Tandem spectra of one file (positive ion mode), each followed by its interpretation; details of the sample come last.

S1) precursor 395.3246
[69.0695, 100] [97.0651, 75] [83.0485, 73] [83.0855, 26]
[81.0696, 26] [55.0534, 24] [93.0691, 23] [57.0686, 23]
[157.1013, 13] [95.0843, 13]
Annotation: Tentative composition C23H43N2O3+. A better scan would help confirm this. Elutes at 10.4 min.
Peak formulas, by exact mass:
  55.0534: C4H7+
  69.0695: C5H9+
  81.0696: C6H9+
  83.0485: C5H7O+
  83.0855: C6H11+
  93.0691: C7H9+
  95.0843: C7H11+
  97.0651: C6H9O+
  157.1013: C12H13+

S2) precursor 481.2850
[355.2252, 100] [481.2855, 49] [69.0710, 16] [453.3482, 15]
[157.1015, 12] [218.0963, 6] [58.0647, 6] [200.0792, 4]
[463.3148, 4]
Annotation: Fragments with one fitting formula: 157.1015 C12H13+, 58.0647 C3H8N+. Elutes at 10.3 min.

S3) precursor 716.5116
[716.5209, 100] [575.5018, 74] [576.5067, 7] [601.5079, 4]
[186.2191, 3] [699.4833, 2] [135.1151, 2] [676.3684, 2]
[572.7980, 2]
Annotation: Ranked ion formulas (unconfirmed): C42H70NO8+ (score 0.13, explains 61%). Elutes at 10.4 min.

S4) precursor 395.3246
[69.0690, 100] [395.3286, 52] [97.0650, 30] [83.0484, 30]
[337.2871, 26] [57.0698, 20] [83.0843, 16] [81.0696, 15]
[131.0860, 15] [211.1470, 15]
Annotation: Ranked ion formulas (unconfirmed): C23H43N2O3+ (score 0.73, explains 81%). The first would be C23H42N2O3 as [M+H]+. Assuming C23H43N2O3+: fragments: 211.1470 C16H19+, 131.0860 C10H11+, 97.0650 C6H9O+, 83.0843 C6H11+, 83.0484 C5H7O+, 81.0696 C6H9+, 69.0690 C5H9+, 57.0698 C4H9+. Elutes at 10.4 min.

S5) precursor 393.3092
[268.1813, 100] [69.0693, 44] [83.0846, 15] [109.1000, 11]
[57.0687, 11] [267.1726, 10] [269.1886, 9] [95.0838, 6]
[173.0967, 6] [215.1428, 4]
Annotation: Fragments with one fitting formula: 83.0846 C6H11+, 69.0693 C5H9+, 57.0687 C4H9+. Elutes at 10.3 min.

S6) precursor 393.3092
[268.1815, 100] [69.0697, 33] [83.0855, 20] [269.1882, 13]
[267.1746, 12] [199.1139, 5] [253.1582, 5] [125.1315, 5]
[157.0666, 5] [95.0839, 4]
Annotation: Ranked ion formulas (unconfirmed): C23H41N2O3+ (score 0.11, explains 37%). Fragments with one fitting formula: 125.1315 C9H17+, 83.0855 C6H11+, 69.0697 C5H9+. Elutes at 10.4 min.

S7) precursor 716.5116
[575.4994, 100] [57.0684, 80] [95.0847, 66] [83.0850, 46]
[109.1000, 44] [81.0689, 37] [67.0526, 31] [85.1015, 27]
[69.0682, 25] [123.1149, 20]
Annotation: Fragments with one fitting formula: 95.0847 C7H11+, 85.1015 C6H13+, 83.0850 C6H11+. Elutes at 10.4 min.

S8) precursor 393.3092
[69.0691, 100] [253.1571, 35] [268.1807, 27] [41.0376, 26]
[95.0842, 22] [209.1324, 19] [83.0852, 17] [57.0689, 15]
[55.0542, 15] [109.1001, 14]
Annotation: Ranked ion formulas (unconfirmed): C23H41N2O3+ (score 0.44, explains 62%). Fragments with one fitting formula: 83.0852 C6H11+, 69.0691 C5H9+, 57.0689 C4H9+, 55.0542 C4H7+, 41.0376 C3H5+. Elutes at 10.4 min.

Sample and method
Source: Penicillium atrosanguineum
Acquired on: 6545 Q-TOF LC/MS
Preparation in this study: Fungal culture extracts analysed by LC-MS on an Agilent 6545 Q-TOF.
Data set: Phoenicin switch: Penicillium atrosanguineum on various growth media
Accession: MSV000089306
